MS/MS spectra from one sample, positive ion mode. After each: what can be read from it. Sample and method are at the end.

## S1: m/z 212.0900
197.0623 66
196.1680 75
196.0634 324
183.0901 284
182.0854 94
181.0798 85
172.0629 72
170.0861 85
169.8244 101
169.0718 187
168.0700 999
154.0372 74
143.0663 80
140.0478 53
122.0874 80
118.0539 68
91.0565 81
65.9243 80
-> Ion formula probably C13H11N2O+. The selected precursor is its M+1 isotope peak. RT 39 s.

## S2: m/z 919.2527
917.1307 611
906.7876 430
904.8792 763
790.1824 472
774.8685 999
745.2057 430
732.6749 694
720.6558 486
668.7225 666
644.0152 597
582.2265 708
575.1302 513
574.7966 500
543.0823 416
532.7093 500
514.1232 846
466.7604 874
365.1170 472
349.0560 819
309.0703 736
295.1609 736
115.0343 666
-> Ion formula probably C42H47O23+. Much of the strong signal is not assigned to this ion. RT 148 s.

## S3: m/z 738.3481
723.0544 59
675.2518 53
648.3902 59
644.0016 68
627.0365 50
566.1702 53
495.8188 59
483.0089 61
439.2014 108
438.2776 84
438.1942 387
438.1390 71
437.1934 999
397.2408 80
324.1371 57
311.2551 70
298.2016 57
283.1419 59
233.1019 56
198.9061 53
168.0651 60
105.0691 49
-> Ranked ion formulas (unconfirmed): C40H52NO12+ 0.22. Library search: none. RT 373 s.

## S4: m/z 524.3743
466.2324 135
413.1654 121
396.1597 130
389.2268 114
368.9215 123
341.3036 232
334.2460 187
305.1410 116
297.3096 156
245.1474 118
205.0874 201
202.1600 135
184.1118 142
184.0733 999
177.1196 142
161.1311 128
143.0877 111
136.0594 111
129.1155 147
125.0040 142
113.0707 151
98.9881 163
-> Ion formula probably C26H55NO7P+. RT 438 s.
Peaks: 136.0594 C4H10NO4+; 184.0733 C5H15NO4P+; 184.1118 C13H14N+; 202.1600 C14H20N+; 205.0874 C12H13O3+; 341.3036 C21H41O3+ (C5H14NO4P lost)

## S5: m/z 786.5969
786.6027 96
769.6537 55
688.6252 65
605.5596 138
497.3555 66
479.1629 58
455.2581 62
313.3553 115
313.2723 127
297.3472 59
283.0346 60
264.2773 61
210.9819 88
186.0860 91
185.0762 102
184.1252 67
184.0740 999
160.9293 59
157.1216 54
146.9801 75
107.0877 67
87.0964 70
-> Ion formula probably C44H85NO8P+. Likely class: Glycerophospholipids. RT 499 s.
Peaks: 157.1216 C9H17O2+; 184.0740 C5H15NO4P+; 283.0346 C12H12O6P+; 313.2723 C19H37O3+; 605.5596 C36H78O4P+ (C8H7NO4 lost); 688.6252 C44H82NO4+ (H3PO4 lost); 786.6027 C44H85NO8P+ precursor

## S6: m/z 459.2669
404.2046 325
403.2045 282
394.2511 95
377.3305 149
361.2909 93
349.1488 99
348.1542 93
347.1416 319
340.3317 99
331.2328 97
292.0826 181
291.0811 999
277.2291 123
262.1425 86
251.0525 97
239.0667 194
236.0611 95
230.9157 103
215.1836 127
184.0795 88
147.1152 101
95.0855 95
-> Precursor loses C4H8 to 403.2045. Low-mass fragments fit 95.0855 C7H11+. No formula scored well. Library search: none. RT 548 s.

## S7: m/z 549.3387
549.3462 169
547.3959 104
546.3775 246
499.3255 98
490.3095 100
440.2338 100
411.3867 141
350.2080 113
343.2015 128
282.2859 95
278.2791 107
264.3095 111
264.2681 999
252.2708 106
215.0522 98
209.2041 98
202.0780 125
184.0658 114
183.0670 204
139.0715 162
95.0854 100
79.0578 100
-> Low-mass fragments fit 95.0854 C7H11+. No formula scored well. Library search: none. RT 570 s.

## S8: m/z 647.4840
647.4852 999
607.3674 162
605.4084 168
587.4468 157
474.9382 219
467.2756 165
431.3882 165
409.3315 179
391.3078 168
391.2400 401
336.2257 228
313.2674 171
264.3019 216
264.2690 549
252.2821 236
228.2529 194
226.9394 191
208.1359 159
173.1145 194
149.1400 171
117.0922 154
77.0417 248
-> Low-mass fragments fit 149.1400 C5H17N4O+, 117.0922 C6H13O2+. No formula scored well. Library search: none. RT 633 s.

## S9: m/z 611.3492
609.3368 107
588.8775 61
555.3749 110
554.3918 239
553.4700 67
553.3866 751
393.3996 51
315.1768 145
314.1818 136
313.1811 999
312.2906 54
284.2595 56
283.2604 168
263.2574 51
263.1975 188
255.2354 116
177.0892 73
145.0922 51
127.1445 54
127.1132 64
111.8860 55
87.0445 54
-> Low-mass fragments fit 127.1132 C8H15O+, 87.0445 C4H7O2+. No formula scored well. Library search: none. RT 652 s.

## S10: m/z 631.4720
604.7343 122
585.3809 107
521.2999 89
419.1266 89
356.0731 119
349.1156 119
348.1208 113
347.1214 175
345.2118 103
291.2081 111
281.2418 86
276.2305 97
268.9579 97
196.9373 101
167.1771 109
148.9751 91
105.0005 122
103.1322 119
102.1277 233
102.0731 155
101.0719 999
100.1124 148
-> Low-mass fragments fit 102.1277 C6H16N+, 101.0719 C4H9N2O+, 100.1124 C6H14N+. No formula scored well. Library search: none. RT 654 s.

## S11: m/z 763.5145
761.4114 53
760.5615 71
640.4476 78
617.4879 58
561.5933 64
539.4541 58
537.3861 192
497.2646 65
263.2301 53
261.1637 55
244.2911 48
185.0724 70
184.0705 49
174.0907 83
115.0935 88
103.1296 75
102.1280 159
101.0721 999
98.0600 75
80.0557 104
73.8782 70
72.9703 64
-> Low-mass fragments fit 102.1280 C6H16N+, 101.0721 C4H9N2O+. No formula scored well. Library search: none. RT 766 s.

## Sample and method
Organism listed for the study: Homo sapiens
Acquired on: maXis
Preparation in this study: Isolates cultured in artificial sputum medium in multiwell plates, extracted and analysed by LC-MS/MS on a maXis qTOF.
Material: culture
Medium: artificial sputum medium
Title: CF Strains ASM Media
